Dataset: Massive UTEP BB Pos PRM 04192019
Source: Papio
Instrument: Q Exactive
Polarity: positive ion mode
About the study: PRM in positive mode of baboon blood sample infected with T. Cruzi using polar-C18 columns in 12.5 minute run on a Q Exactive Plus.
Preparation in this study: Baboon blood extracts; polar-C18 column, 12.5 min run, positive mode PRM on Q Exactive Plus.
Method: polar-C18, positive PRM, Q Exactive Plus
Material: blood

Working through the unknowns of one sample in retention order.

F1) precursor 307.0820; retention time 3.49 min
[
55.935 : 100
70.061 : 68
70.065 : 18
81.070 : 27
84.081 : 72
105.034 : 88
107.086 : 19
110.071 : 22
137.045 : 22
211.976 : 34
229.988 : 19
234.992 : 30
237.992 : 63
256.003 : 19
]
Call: Small ions: 107.086 C8H11+, 84.081 C5H10N+, 81.070 C6H9+, 70.065 C4H8N+. Often a marker: 84.081 (lysine or pipecolate immonium), 70.065 (proline immonium); isomers are possible. Formula: undetermined. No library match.

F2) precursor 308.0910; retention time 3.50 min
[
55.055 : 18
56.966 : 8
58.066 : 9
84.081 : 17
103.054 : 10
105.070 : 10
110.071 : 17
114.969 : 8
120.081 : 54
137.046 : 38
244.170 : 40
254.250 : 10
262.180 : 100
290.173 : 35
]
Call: Tentative composition C17H11N5Na+. This scan alone may not settle the call.

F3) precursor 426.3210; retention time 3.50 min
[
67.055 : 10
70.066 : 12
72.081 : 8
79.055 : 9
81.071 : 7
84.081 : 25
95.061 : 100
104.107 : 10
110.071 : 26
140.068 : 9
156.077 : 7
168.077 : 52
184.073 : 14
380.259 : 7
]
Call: Small ions: 104.107 C5H14NO+, 95.061 C5H7N2+, 84.081 C5H10N+, 81.071 C6H9+, 79.055 C6H7+, 72.081 C4H10N+, 70.066 C4H8N+, 67.055 C5H7+. Often a marker: 84.081 (lysine or pipecolate immonium); isomers are possible. Formula: undetermined. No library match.

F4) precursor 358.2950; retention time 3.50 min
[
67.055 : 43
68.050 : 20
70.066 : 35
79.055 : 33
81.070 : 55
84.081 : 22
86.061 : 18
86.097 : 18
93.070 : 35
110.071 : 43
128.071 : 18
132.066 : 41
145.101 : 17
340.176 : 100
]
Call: Tentative composition C20H40NO4+. This scan alone may not settle the call. (p = 0.78).
Peaks:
145.101 C11H13+
132.066 C5H10NO3+
128.071 C6H10NO2+
93.070 C7H9+
86.097 C5H12N+
86.061 C4H8NO+
84.081 C5H10N+
81.070 C6H9+
79.055 C6H7+
70.066 C4H8N+
68.050 C4H6N+
67.055 C5H7+

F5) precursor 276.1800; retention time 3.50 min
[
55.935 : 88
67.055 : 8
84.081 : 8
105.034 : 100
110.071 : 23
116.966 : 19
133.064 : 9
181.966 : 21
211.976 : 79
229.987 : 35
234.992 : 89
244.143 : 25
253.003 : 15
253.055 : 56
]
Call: Small ions: 84.081 C5H10N+, 67.055 C5H7+. Formula: undetermined. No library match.

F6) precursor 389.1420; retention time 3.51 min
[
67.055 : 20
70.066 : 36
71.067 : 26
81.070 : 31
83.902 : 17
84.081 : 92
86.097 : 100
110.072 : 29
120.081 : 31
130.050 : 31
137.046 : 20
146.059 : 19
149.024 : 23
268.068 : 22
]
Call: Small ions: 130.050 C5H8NO3+, 120.081 C8H10N+, 86.097 C5H12N+, 84.081 C5H10N+, 81.070 C6H9+, 70.066 C4H8N+, 67.055 C5H7+. Often a marker: 120.081 (phenylalanine immonium), 86.097 (leucine or isoleucine immonium), 84.081 (lysine or pipecolate immonium); isomers are possible. Formula: undetermined. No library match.

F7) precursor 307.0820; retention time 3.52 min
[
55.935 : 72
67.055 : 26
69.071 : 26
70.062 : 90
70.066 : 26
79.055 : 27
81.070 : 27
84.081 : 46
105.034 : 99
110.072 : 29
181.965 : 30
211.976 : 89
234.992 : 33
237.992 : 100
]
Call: Small ions: 84.081 C5H10N+, 81.070 C6H9+, 79.055 C6H7+, 70.066 C4H8N+, 69.071 C5H9+, 67.055 C5H7+. Often a marker: 84.081 (lysine or pipecolate immonium), 70.066 (proline immonium); isomers are possible. Formula: undetermined. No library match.

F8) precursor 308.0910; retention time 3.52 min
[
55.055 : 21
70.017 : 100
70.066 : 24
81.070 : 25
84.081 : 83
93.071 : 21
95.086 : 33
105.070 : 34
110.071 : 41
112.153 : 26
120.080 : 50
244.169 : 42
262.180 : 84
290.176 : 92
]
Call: Tentative composition C17H11N5Na+. This scan alone may not settle the call.
